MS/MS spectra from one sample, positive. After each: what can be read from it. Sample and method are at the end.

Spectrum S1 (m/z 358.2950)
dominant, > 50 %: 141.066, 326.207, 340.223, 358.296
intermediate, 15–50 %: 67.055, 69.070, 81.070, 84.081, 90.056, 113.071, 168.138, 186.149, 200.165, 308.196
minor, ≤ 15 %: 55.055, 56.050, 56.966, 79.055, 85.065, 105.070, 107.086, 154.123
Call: Best ion formula, uncertain: C20H40NO4+. This scan alone may not settle the call. Elutes at 4.2 min.

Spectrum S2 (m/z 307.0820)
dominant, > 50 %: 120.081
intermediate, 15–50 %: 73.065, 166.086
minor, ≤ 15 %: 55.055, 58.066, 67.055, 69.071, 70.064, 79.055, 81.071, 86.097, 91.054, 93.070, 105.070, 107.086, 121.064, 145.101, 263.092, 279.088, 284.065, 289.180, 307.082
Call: Fragments with one fitting formula: 120.081 C8H10N+, 91.054 C7H7+, 86.097 C5H12N+. Often a marker: 120.081 (phenylalanine immonium); isomers are possible. No confident formula. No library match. Elutes at 4.3 min.

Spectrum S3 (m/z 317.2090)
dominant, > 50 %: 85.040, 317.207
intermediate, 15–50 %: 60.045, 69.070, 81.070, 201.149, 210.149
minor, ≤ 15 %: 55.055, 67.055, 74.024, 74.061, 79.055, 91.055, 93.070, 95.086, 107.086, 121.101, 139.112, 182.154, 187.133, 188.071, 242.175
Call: Fragments with one fitting formula: 121.101 C9H13+, 107.086 C8H11+, 95.086 C7H11+, 93.070 C7H9+, 91.055 C7H7+, 85.040 C3H5N2O+, 81.070 C6H9+, 79.055 C6H7+, 74.061 C3H8NO+, 74.024 C2H4NO2+, 69.070 C5H9+, 67.055 C5H7+, 60.045 C2H6NO+, 55.055 C4H7+. No confident formula. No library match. Elutes at 4.3 min.

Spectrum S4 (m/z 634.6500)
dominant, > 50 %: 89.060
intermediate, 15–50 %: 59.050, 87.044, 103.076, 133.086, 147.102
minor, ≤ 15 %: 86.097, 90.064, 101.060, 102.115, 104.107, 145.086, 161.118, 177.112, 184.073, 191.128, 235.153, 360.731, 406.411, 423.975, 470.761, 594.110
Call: Fragments with one fitting formula: 104.107 C5H14NO+, 89.060 C4H9O2+, 87.044 C4H7O2+, 86.097 C5H12N+, 59.050 C3H7O+. Often a marker: 89.060 (polyethylene glycol unit); isomers are possible. No confident formula. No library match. Elutes at 4.5 min.

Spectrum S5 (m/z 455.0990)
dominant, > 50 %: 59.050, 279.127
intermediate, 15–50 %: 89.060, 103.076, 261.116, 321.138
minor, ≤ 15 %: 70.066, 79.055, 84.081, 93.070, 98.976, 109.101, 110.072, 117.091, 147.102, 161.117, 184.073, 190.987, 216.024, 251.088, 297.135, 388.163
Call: Fragments with one fitting formula: 109.101 C8H13+, 93.070 C7H9+, 89.060 C4H9O2+, 84.081 C5H10N+, 79.055 C6H7+, 70.066 C4H8N+, 59.050 C3H7O+. Often a marker: 89.060 (polyethylene glycol unit); isomers are possible. No confident formula. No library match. Elutes at 4.6 min.

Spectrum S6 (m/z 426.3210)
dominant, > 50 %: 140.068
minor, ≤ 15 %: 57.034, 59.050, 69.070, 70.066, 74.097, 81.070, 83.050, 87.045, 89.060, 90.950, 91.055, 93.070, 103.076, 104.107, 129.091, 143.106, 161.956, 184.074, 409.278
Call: Best ion formula, uncertain: C24H44NO5+. This scan alone may not settle the call. Some main peaks are unassigned, so the spectrum may be mixed. Elutes at 4.7 min.

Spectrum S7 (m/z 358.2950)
dominant, > 50 %: 86.097 [C5H12N+], 340.210
intermediate, 15–50 %: 55.055 [C4H7+], 67.055 [C5H7+], 69.070 [C5H9+], 72.081 [C4H10N+], 79.055 [C6H7+], 81.034 [C5H5O+], 81.070 [C6H9+], 83.086 [C6H11+], 91.055 [C7H7+], 93.070 [C7H9+], 95.086 [C7H11+], 107.086 [C8H11+], 117.070 [C9H9+], 121.101 [C9H13+], 131.086 [C10H11+], 132.102 [C6H14NO2+], 145.101 [C11H13+], 173.096 [C12H13O+], 276.197, 340.246
Call: Best ion formula, uncertain: C20H40NO4+. This scan alone may not settle the call. Elutes at 4.7 min.

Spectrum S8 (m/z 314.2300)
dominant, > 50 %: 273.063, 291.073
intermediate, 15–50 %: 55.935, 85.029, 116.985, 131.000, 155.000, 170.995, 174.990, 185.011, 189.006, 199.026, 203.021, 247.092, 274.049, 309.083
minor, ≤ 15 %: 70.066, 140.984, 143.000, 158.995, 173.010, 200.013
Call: Best ion formula, uncertain: C17H32NO4+. This scan alone may not settle the call. Some main peaks are unassigned, so the spectrum may be mixed. Elutes at 4.7 min.

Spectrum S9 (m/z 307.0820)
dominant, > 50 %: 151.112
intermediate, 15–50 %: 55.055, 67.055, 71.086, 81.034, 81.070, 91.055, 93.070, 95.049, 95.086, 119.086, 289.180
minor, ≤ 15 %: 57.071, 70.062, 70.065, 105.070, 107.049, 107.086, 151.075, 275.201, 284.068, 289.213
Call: Fragments with one fitting formula: 119.086 C9H11+, 107.086 C8H11+, 105.070 C8H9+, 95.086 C7H11+, 93.070 C7H9+, 91.055 C7H7+, 81.070 C6H9+, 71.086 C5H11+, 70.065 C4H8N+, 67.055 C5H7+, 57.071 C4H9+, 55.055 C4H7+. Often a marker: 91.055 (benzyl or tropylium); isomers are possible. No confident formula. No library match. Elutes at 4.8 min.

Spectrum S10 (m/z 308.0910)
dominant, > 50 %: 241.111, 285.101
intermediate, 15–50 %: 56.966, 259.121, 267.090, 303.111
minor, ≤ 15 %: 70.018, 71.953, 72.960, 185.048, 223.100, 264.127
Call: Reads as metal adduct ion. Elutes at 4.9 min.

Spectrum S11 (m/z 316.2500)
dominant, > 50 %: 130.050 [C5H8NO3+]
intermediate, 15–50 %: 56.050 [C3H6N+], 67.055 [C5H7+], 70.032, 84.045 [C4H6NO+], 228.159 [C12H22NO3+ loss of C5H12O], 288.180
minor, ≤ 15 %: 55.055 [C4H7+], 69.070 [C5H9+], 74.061 [C3H8NO+], 79.055 [C6H7+], 81.070 [C6H9+], 85.029 [C4H5O2+], 91.054 [C7H7+], 95.086 [C7H11+], 102.055 [C4H8NO2+], 109.101 [C8H13+], 137.096 [C9H13O+], 181.086, 210.149, 256.153, 284.146
Call: Best ion formula, uncertain: C17H34NO4+. This scan alone may not settle the call. Elutes at 4.9 min.

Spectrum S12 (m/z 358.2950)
dominant, > 50 %: 72.081 [C4H10N+], 118.086 [C5H12NO2+], 340.211
intermediate, 15–50 %: 55.055 [C4H7+], 67.055 [C5H7+], 79.055 [C6H7+], 81.070 [C6H9+], 91.055 [C7H7+], 93.070 [C7H9+], 95.086 [C7H11+], 107.049 [C7H7O+], 107.086 [C8H11+], 109.101 [C8H13+], 119.086 [C9H11+], 121.101 [C9H13+], 135.117 [C10H15+], 145.101 [C11H13+], 163.112 [C11H15O+], 173.097 [C12H13O+]
minor, ≤ 15 %: 95.050 [C6H7O+], 96.089, 105.070 [C8H9+]
Call: Best ion formula, uncertain: C20H40NO4+. This scan alone may not settle the call. Elutes at 5.1 min.

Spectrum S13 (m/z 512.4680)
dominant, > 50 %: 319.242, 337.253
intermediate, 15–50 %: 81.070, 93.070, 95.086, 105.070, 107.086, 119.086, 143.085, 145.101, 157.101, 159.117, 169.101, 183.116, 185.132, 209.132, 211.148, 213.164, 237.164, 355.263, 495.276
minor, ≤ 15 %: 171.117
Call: Fragments with one fitting formula: 119.086 C9H11+, 107.086 C8H11+, 105.070 C8H9+, 95.086 C7H11+, 93.070 C7H9+, 81.070 C6H9+. No confident formula. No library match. Elutes at 5.1 min.

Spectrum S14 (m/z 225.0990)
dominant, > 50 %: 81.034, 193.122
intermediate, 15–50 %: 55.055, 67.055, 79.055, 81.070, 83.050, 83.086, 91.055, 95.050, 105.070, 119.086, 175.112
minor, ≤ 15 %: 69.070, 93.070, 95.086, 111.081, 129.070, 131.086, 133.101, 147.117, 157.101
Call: Fragments with one fitting formula: 129.070 C10H9+, 119.086 C9H11+, 105.070 C8H9+, 95.086 C7H11+, 93.070 C7H9+, 91.055 C7H7+, 83.086 C6H11+, 81.070 C6H9+, 79.055 C6H7+, 69.070 C5H9+, 67.055 C5H7+, 55.055 C4H7+. Often a marker: 91.055 (benzyl or tropylium); isomers are possible. No confident formula. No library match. Elutes at 5.1 min.

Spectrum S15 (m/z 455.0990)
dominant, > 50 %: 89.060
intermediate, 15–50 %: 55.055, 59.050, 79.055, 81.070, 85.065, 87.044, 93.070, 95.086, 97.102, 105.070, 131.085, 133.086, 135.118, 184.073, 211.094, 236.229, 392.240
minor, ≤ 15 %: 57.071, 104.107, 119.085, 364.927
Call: Fragments with one fitting formula: 135.118 C10H15+, 105.070 C8H9+, 104.107 C5H14NO+, 97.102 C7H13+, 95.086 C7H11+, 93.070 C7H9+, 89.060 C4H9O2+, 87.044 C4H7O2+, 81.070 C6H9+, 79.055 C6H7+, 59.050 C3H7O+, 57.071 C4H9+, 55.055 C4H7+. Often a marker: 89.060 (polyethylene glycol unit); isomers are possible. No confident formula. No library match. Elutes at 5.1 min.

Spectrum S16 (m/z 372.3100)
dominant, > 50 %: 354.251, 355.263
intermediate, 15–50 %: 67.055 [C5H7+], 81.070 [C6H9+], 93.070 [C7H9+], 95.086 [C7H11+], 105.070 [C8H9+], 107.086 [C8H11+], 119.086 [C9H11+], 145.101 [C11H13+], 336.241
minor, ≤ 15 %: 55.055 [C4H7+], 91.055 [C7H7+], 109.101 [C8H13+], 131.085 [C10H11+], 133.101 [C10H13+], 143.085 [C11H11+], 157.101 [C12H13+], 159.117 [C12H15+], 198.136, 199.147 [C15H19+], 318.230
Call: Best ion formula, uncertain: C21H42NO4+. Elutes at 5.2 min.

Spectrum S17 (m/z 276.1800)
dominant, > 50 %: 55.055 [C4H7+], 79.055 [C6H7+], 81.070 [C6H9+], 91.055 [C7H7+], 93.070 [C7H9+], 95.086 [C7H11+], 105.070 [C8H9+], 107.086 [C8H11+], 119.086 [C9H11+], 120.089, 133.101 [C10H13+], 134.104, 136.120, 148.120, 162.136, 176.152, 258.193
intermediate, 15–50 %: 67.055 [C5H7+], 108.089, 121.101 [C9H13+], 135.117 [C10H15+], 240.182
Call: Best ion formula, uncertain: C13H26NO5+. This scan alone may not settle the call. Elutes at 5.5 min.

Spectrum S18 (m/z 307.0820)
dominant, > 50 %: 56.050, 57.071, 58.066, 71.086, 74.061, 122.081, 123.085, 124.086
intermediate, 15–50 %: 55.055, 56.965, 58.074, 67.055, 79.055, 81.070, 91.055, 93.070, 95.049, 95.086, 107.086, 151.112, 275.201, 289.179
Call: Fragments with one fitting formula: 122.081 C4H12NO3+, 107.086 C8H11+, 95.086 C7H11+, 93.070 C7H9+, 91.055 C7H7+, 81.070 C6H9+, 79.055 C6H7+, 74.061 C3H8NO+, 71.086 C5H11+, 67.055 C5H7+, 58.066 C3H8N+, 57.071 C4H9+, 56.050 C3H6N+, 55.055 C4H7+. Often a marker: 91.055 (benzyl or tropylium); isomers are possible. No confident formula. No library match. Elutes at 5.5 min.

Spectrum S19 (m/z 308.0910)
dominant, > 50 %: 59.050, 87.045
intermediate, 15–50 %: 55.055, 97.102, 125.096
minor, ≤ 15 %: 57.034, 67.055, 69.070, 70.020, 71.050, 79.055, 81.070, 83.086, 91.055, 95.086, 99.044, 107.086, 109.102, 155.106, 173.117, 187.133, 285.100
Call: Fragments with one fitting formula: 109.102 C8H13+, 107.086 C8H11+, 97.102 C7H13+, 95.086 C7H11+, 87.045 C4H7O2+, 83.086 C6H11+, 81.070 C6H9+, 79.055 C6H7+, 69.070 C5H9+, 67.055 C5H7+, 59.050 C3H7O+, 55.055 C4H7+. Formula candidates: C10H18N3O6S+ (93% of fragment height). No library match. Elutes at 5.5 min.

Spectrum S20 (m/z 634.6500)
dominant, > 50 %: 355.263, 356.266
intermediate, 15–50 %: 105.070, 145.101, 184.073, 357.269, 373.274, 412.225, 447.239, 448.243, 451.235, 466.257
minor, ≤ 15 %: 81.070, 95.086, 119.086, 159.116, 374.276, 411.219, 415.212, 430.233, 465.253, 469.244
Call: Fragments with one fitting formula: 119.086 C9H11+, 105.070 C8H9+, 95.086 C7H11+, 81.070 C6H9+. No confident formula. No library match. Elutes at 5.6 min.

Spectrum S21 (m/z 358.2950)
dominant, > 50 %: 67.055 [C5H7+], 81.070 [C6H9+], 93.070 [C7H9+], 95.086 [C7H11+], 105.070 [C8H9+], 107.086 [C8H11+], 109.101 [C8H13+], 119.086 [C9H11+]
intermediate, 15–50 %: 55.055 [C4H7+], 79.055 [C6H7+], 83.086 [C6H11+], 96.089, 108.089, 120.089, 121.101 [C9H13+], 133.101 [C10H13+], 134.105, 135.117 [C10H15+], 136.120, 148.120, 162.136, 216.182
Call: Best ion formula, uncertain: C20H40NO4+. This scan alone may not settle the call. Elutes at 5.6 min.

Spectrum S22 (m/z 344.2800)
dominant, > 50 %: 67.055 [C5H7+], 79.055 [C6H7+], 81.070 [C6H9+], 93.070 [C7H9+], 95.086 [C7H11+], 125.096 [C8H13O+], 153.091 [C9H13O2+]
intermediate, 15–50 %: 55.019 [C3H3O+], 55.055 [C4H7+], 91.055 [C7H7+], 101.024 [C4H5O3+], 105.070 [C8H9+], 107.086 [C8H11+], 109.101 [C8H13+], 113.096 [C7H13O+], 119.086 [C9H11+], 121.101 [C9H13+], 133.101 [C10H13+], 135.081 [C9H11O+], 151.112 [C10H15O+], 155.107 [C9H15O2+], 277.216 [C18H29O2+ loss of CH9NO2]
Call: Best ion formula, uncertain: C19H38NO4+. Elutes at 5.6 min.

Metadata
Sample origin: Papio
Instrument: Q Exactive
Preparation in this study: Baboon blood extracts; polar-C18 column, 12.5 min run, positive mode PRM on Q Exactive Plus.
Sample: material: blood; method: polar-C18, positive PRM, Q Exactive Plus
Project: Massive UTEP BB Pos PRM 04192019
MassIVE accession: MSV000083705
